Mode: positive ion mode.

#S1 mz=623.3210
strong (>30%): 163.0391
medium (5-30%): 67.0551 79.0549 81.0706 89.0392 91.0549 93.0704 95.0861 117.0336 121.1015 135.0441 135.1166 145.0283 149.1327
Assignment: Ranked ion formulas (unconfirmed): C36H47O9+, score 0.55. The first would be C36H46O9 as [M+H]+. If C36H47O9+: assigned ions: 163.0391 C9H7O3+, 149.1327 C11H17+, 145.0283 C9H5O2+, 135.1166 C10H15+, 135.0441 C8H7O2+, 121.1015 C9H13+, 117.0336 C8H5O+, 95.0861 C7H11+, 93.0704 C7H9+, 91.0549 C7H7+, 89.0392 C7H5+, 81.0706 C6H9+, 79.0549 C6H7+, 67.0551 C5H7+. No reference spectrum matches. CE 27.5.

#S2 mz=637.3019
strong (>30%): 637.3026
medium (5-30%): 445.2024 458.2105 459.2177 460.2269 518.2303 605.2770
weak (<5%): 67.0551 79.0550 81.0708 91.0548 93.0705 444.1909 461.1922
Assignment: C37H41N4O6+; most likely C37H40N4O6 as [M+H]+. No structure assigned. Likely class: Tetrapyrroles and derivatives. CE 27.5.
Chance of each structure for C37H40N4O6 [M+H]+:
C=CC1=C(C)C2=CC3=NC(=C(CC(=O)OC)C4=NC(=CC5=NC(=CC1=N2)C(C)=C5CC)C(C)=C4C(=O)OC)C(CCC(=O)OC)C3C: 0.17
C=Cc1c2[nH]c(c1C)C=C1NC(=C3c4[nH]c(c(C)c4C(=O)C3C(=O)OC)C=c3[nH]c(c(C=O)c3CC)=C2)C(CCC(=O)OCC)C1C: 0.09
none of these: 0.74
Peaks:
637.3026 = C37H41N4O6+ precursor
605.2770 = C36H37N4O5+
518.2303 = C29H32N3O6+
461.1922 = C35H25O+
93.0705 = C7H9+
91.0548 = C7H7+
81.0708 = C6H9+
79.0550 = C6H7+
67.0551 = C5H7+

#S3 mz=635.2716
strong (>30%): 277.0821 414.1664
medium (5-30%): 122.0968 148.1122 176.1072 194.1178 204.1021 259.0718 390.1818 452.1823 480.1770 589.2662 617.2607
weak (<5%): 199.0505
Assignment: By mass alone: 148.1122 C10H14N+, 122.0968 C8H12N+. Ranked ion formulas (unconfirmed): C33H39N4O9+, score 0.41. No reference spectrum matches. CE 27.5.

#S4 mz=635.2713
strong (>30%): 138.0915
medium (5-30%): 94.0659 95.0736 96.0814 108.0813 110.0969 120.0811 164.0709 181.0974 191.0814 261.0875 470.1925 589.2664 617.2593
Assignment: C33H39N4O9+; most likely C33H38N4O9 as [M+H]+. No structure assigned. CE 27.5.
Peaks:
589.2664 = C32H37N4O7+
470.1925 = C24H28N3O7+
261.0875 = C13H13N2O4+
191.0814 = C10H11N2O2+
181.0974 = C9H13N2O2+
164.0709 = C9H10NO2+
138.0915 = C8H12NO+
120.0811 = C8H10N+
110.0969 = C7H12N+
108.0813 = C7H10N+
96.0814 = C6H10N+
94.0659 = C6H8N+

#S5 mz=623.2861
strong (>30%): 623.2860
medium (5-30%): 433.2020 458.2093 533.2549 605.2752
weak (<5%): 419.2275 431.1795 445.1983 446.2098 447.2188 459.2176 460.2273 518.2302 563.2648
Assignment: Ion formula probably C36H39N4O6+. CE 27.5.
Peaks:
623.2860 = C36H39N4O6+ precursor
533.2549 = C33H33N4O3+
518.2302 = C29H32N3O6+
460.2273 = C32H30NO2+
459.2176 = C29H31O5+
458.2093 = C27H28N3O4+
433.2020 = C27H29O5+
431.1795 = C34H23+

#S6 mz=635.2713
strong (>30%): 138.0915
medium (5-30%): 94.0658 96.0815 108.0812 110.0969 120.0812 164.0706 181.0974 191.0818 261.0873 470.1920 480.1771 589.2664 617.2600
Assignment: C33H39N4O9+; most likely C33H38N4O9 as [M+H]+. No structure assigned. Likely class: Tetrapyrroles and derivatives. CE 27.5.
Peaks:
589.2664 = C32H37N4O7+
480.1771 = C25H26N3O7+
470.1920 = C24H28N3O7+
261.0873 = C13H13N2O4+
191.0818 = C10H11N2O2+
181.0974 = C9H13N2O2+
164.0706 = C9H10NO2+
138.0915 = C8H12NO+
120.0812 = C8H10N+
110.0969 = C7H12N+
108.0812 = C7H10N+
96.0815 = C6H10N+
94.0658 = C6H8N+

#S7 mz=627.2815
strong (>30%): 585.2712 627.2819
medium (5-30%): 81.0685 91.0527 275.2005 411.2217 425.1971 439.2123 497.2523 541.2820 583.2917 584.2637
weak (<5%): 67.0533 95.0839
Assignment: Neutral losses: C2H2O to 585.2712, CO2 to 583.2917, C3H2O3 to 541.2820. Ranked ion formulas (unconfirmed): C29H48NaO11S+, score 0.29. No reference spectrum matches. CE 27.5.

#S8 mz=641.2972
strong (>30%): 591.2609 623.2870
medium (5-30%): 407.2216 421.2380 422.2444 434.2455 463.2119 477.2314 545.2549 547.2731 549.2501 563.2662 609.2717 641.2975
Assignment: C36H41N4O7+; most likely C36H40N4O7 as [M+H]+. No structure assigned. Likely class: Tetrapyrroles and derivatives. CE 27.5.
Peaks:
641.2975 = C36H41N4O7+ precursor
623.2870 = C36H39N4O6+
609.2717 = C35H37N4O6+
591.2609 = C35H35N4O5+
563.2662 = C34H35N4O4+
549.2501 = C33H33N4O4+
547.2731 = C34H35N4O3+
463.2119 = C28H31O6+
434.2455 = C26H32N3O3+
422.2444 = C25H32N3O3+
421.2380 = C27H33O4+

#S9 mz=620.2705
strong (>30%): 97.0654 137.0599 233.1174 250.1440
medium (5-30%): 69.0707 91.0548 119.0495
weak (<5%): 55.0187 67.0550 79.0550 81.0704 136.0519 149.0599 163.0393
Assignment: Ion formula probably C31H42NO12+. CE 27.5.
Peaks:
250.1440 = C14H20NO3+
233.1174 = C14H17O3+
137.0599 = C8H9O2+
119.0495 = C8H7O+
97.0654 = C6H9O+
91.0548 = C7H7+
79.0550 = C6H7+
69.0707 = C5H9+

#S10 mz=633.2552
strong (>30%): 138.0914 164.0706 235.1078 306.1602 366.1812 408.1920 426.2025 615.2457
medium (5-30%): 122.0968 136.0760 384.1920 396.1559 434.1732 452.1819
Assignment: Neutral losses: H2O to 615.2457. By mass alone: 138.0914 C8H12NO+, 136.0760 C8H10NO+, 122.0968 C8H12N+. Often a marker: 136.0760 (tyrosine immonium); isomers are possible. Ranked ion formulas (unconfirmed): C33H37N4O9+, score 0.23. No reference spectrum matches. CE 27.5.

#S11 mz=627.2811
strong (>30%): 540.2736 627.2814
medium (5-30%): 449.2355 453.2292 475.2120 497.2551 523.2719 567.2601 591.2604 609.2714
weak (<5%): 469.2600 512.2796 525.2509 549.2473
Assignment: C35H39N4O7+; most likely C35H38N4O7 as [M+H]+. No structure assigned. CE 27.5.
Chance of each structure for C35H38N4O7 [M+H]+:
CCC1c2cc3[nH]c4c(c3C)C(=O)C(O)(C(=O)OC)c4c3nc(cc4[nH]c(cc(n2)C1C)c(C(C)=O)c4C)C(C)C3CCC(=O)O: 0.34
none of these: 0.66
Peaks:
627.2814 = C35H39N4O7+ precursor
609.2714 = C35H37N4O6+
591.2604 = C35H35N4O5+
567.2601 = C33H35N4O5+
549.2473 = C30H35N3O7+•
540.2736 = C32H36N4O4+•
525.2509 = C31H33N4O4+
475.2120 = C29H31O6+
449.2355 = C29H29N4O+

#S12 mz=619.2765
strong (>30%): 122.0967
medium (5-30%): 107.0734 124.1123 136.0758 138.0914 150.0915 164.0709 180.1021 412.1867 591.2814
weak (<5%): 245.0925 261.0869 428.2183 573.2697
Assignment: Ion formula probably C33H39N4O8+. CE 27.5.
Peaks:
591.2814 = C32H39N4O7+
428.2183 = C23H30N3O5+
412.1867 = C22H26N3O5+
180.1021 = C10H14NO2+
164.0709 = C9H10NO2+
150.0915 = C9H12NO+
138.0914 = C8H12NO+
136.0758 = C8H10NO+
124.1123 = C8H14N+
122.0967 = C8H12N+
107.0734 = C7H9N+•

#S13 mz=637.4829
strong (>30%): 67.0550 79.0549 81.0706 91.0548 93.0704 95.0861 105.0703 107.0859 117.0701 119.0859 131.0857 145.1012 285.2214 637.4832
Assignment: Ion formula probably C41H65O5+. CE 27.5.
Peaks:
637.4832 = C41H65O5+ precursor
285.2214 = C20H29O+
145.1012 = C11H13+
131.0857 = C10H11+
119.0859 = C9H11+
117.0701 = C9H9+
107.0859 = C8H11+
105.0703 = C8H9+
95.0861 = C7H11+
93.0704 = C7H9+
91.0548 = C7H7+
81.0706 = C6H9+
79.0549 = C6H7+
67.0550 = C5H7+

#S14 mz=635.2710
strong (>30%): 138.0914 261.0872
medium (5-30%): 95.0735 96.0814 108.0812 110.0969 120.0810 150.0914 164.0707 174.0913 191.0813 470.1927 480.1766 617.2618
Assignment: C33H39N4O9+; most likely C33H38N4O9 as [M+H]+. No structure assigned. CE 27.5.
Peaks:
617.2618 = C33H37N4O8+
480.1766 = C25H26N3O7+
470.1927 = C24H28N3O7+
261.0872 = C13H13N2O4+
191.0813 = C10H11N2O2+
174.0913 = C11H12NO+
164.0707 = C9H10NO2+
150.0914 = C9H12NO+
138.0914 = C8H12NO+
120.0810 = C8H10N+
110.0969 = C7H12N+
108.0812 = C7H10N+
96.0814 = C6H10N+

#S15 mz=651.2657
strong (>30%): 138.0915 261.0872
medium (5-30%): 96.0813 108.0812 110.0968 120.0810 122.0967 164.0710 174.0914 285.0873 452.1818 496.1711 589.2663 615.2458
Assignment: Neutral losses: 2 H2O to 615.2458. By mass alone: 174.0914 C11H12NO+, 138.0915 C8H12NO+, 122.0967 C8H12N+, 120.0810 C8H10N+, 110.0968 C7H12N+, 108.0812 C7H10N+, 96.0813 C6H10N+. Often a marker: 120.0810 (phenylalanine immonium); isomers are possible. Ranked ion formulas (unconfirmed): C33H39N4O10+, score 0.21. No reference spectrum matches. CE 27.5.

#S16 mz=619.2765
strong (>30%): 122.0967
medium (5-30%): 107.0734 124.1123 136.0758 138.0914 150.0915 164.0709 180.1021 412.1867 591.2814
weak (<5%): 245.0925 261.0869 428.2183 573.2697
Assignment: Ion formula probably C33H39N4O8+. CE 27.5.
Peaks:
591.2814 = C32H39N4O7+
428.2183 = C23H30N3O5+
412.1867 = C22H26N3O5+
180.1021 = C10H14NO2+
164.0709 = C9H10NO2+
150.0915 = C9H12NO+
138.0914 = C8H12NO+
136.0758 = C8H10NO+
124.1123 = C8H14N+
122.0967 = C8H12N+
107.0734 = C7H9N+•

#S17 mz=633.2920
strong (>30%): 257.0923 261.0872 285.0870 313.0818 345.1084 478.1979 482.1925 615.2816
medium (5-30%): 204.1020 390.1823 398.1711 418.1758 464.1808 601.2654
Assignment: Ion formula probably C34H41N4O8+. CE 27.5.
Peaks:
615.2816 = C34H39N4O7+
601.2654 = C33H37N4O7+
482.1925 = C25H28N3O7+
478.1979 = C26H28N3O6+
418.1758 = C21H26N2O7+•
398.1711 = C21H24N3O5+
390.1823 = C23H24N3O3+
345.1084 = C17H17N2O6+
313.0818 = C16H13N2O5+
285.0870 = C15H13N2O4+
261.0872 = C13H13N2O4+
257.0923 = C14H13N2O3+
204.1020 = C12H14NO2+

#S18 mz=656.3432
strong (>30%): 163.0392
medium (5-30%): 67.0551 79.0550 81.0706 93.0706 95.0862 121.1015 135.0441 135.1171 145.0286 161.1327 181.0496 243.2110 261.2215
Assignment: Ranked ion formulas (unconfirmed): C36H50NO10+, score 0.59. If C36H50NO10+: fragment formulas: 261.2215 C18H29O+, 243.2110 C18H27+, 181.0496 C9H9O4+, 163.0392 C9H7O3+, 161.1327 C12H17+, 145.0286 C9H5O2+, 135.1171 C10H15+, 135.0441 C8H7O2+, 121.1015 C9H13+, 95.0862 C7H11+, 93.0706 C7H9+, 81.0706 C6H9+, 79.0550 C6H7+, 67.0551 C5H7+. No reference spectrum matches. CE 27.5.

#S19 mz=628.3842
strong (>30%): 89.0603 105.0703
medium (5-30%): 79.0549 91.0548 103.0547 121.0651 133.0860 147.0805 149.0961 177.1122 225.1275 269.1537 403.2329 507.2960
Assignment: Ranked ion formulas (unconfirmed): C36H54NO8+, score 0.77. If C36H54NO8+: assigned ions: 507.2960 C28H43O8+, 403.2329 C20H35O8+, 269.1537 C18H21O2+, 225.1275 C16H17O+, 149.0961 C10H13O+, 147.0805 C10H11O+, 121.0651 C8H9O+, 105.0703 C8H9+, 103.0547 C8H7+, 91.0548 C7H7+, 79.0549 C6H7+. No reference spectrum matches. CE 27.5.

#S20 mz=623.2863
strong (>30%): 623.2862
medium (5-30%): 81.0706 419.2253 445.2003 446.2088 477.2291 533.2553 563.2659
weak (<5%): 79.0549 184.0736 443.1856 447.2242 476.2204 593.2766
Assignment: Ion formula probably C36H39N4O6+. CE 27.5.
Peaks:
623.2862 = C36H39N4O6+ precursor
593.2766 = C35H37N4O5+
563.2659 = C34H35N4O4+
533.2553 = C33H33N4O3+
477.2291 = C30H29N4O2+
447.2242 = C22H31N4O6+
446.2088 = C26H28N3O4+
445.2003 = C26H27N3O4+•
443.1856 = C28H27O5+
184.0736 = C9H12O4+•
81.0706 = C6H9+
79.0549 = C6H7+

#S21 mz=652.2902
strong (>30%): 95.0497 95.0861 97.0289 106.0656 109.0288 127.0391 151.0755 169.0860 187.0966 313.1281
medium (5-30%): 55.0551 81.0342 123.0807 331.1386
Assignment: Ranked ion formulas (unconfirmed): C39H42NO8+, score 0.55. The first would be C39H41NO8 as [M+H]+. If C39H42NO8+: fragment formulas: 331.1386 C15H23O8+, 313.1281 C15H21O7+, 187.0966 C9H15O4+, 169.0860 C9H13O3+, 151.0755 C9H11O2+, 127.0391 C6H7O3+, 123.0807 C8H11O+, 109.0288 C6H5O2+, 106.0656 C7H8N+, 97.0289 C5H5O2+, 95.0861 C7H11+, 95.0497 C6H7O+, 81.0342 C5H5O+, 55.0551 C4H7+. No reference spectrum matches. CE 27.5.

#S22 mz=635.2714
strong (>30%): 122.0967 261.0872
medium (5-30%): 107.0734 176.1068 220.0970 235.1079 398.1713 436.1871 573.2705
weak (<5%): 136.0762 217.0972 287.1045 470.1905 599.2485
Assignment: Ion formula probably C33H39N4O9+. The call may need more than this one scan. CE 27.5.
Peaks:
573.2705 = C32H37N4O6+
436.1871 = C24H26N3O5+
398.1713 = C21H24N3O5+
261.0872 = C13H13N2O4+
235.1079 = C12H15N2O3+
220.0970 = C12H14NO3+
176.1068 = C11H14NO+
122.0967 = C8H12N+
107.0734 = C7H9N+•

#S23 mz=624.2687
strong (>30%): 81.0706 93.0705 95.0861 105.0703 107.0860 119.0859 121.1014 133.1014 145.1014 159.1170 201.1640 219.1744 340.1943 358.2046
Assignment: By mass alone: 159.1170 C12H15+, 145.1014 C11H13+, 133.1014 C10H13+, 121.1014 C9H13+, 119.0859 C9H11+, 107.0860 C8H11+, 105.0703 C8H9+, 95.0861 C7H11+, 93.0705 C7H9+. No confident formula. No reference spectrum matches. CE 27.5.

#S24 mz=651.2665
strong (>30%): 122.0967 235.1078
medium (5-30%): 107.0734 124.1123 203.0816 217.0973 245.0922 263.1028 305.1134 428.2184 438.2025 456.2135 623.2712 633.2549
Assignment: Ranked ion formulas (unconfirmed): C33H39N4O10+, score 0.54. The first would be C33H38N4O10 as [M+H]+. If C33H39N4O10+: peaks explained: 623.2712 C32H39N4O9+, 456.2135 C24H30N3O6+, 438.2025 C24H28N3O5+, 428.2184 C23H30N3O5+, 305.1134 C15H17N2O5+, 263.1028 C13H15N2O4+, 245.0922 C13H13N2O3+, 235.1078 C12H15N2O3+, 217.0973 C12H13N2O2+, 203.0816 C11H11N2O2+, 124.1123 C8H14N+, 122.0967 C8H12N+. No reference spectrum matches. CE 27.5.

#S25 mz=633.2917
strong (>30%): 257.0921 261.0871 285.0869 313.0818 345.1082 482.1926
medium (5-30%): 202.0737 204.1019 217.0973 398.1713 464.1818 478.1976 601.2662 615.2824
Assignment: Ion formula probably C34H41N4O8+. CE 27.5.
Peaks:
615.2824 = C34H39N4O7+
601.2662 = C33H37N4O7+
482.1926 = C25H28N3O7+
478.1976 = C26H28N3O6+
464.1818 = C25H26N3O6+
398.1713 = C21H24N3O5+
345.1082 = C17H17N2O6+
313.0818 = C16H13N2O5+
285.0869 = C15H13N2O4+
261.0871 = C13H13N2O4+
257.0921 = C14H13N2O3+
217.0973 = C12H13N2O2+
204.1019 = C12H14NO2+
202.0737 = C11H10N2O2+•

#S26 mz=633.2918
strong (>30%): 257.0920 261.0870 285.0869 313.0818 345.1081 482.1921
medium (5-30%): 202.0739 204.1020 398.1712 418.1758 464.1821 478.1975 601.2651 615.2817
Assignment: Ion formula probably C34H41N4O8+. CE 27.5.
Peaks:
615.2817 = C34H39N4O7+
482.1921 = C25H28N3O7+
478.1975 = C26H28N3O6+
464.1821 = C25H26N3O6+
398.1712 = C21H24N3O5+
345.1081 = C17H17N2O6+
313.0818 = C16H13N2O5+
285.0869 = C15H13N2O4+
261.0870 = C13H13N2O4+
257.0920 = C14H13N2O3+
204.1020 = C12H14NO2+

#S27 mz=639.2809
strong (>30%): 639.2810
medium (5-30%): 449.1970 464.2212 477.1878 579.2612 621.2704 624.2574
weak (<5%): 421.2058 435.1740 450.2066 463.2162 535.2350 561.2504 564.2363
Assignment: C36H39N4O7+; most likely C36H38N4O7 as [M+H]+. No structure assigned. Likely class: Tetrapyrroles and derivatives. CE 27.5.
Peaks:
639.2810 = C36H39N4O7+ precursor
624.2574 = C35H36N4O7+•
621.2704 = C36H37N4O6+
579.2612 = C34H35N4O5+
564.2363 = C33H32N4O5+•
561.2504 = C34H33N4O4+
535.2350 = C32H31N4O4+
463.2162 = C31H29NO3+•
450.2066 = C30H28NO3+
421.2058 = C29H27NO2+•

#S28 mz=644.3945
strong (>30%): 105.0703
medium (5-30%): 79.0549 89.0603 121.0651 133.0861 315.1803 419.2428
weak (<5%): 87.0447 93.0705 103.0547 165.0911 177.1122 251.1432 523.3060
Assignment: By mass alone: 133.0861 C6H13O3+, 121.0651 C8H9O+, 105.0703 C8H9+, 89.0603 C4H9O2+, 79.0549 C6H7+. Often a marker: 89.0603 (polyethylene glycol unit); isomers are possible. No confident formula. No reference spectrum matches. CE 27.5.

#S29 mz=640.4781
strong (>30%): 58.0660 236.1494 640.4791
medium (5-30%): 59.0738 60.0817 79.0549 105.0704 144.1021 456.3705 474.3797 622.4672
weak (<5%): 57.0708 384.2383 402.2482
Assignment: Ion formula probably C36H66NO8+. CE 27.5.
Peaks:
640.4791 = C36H66NO8+ precursor
474.3797 = C26H52NO6+
456.3705 = C26H50NO5+
384.2383 = C20H34NO6+
236.1494 = C10H22NO5+
144.1021 = C7H14NO2+
105.0704 = C8H9+
79.0549 = C6H7+
60.0817 = C3H10N+
58.0660 = C3H8N+
57.0708 = C4H9+

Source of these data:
Organism listed for the study: Adiantum capillus-veneris
Acquired on: Q Exactive
Project: Reference metabolome of Adiantum capillus-veneris, several tissues, redundant spectra removed
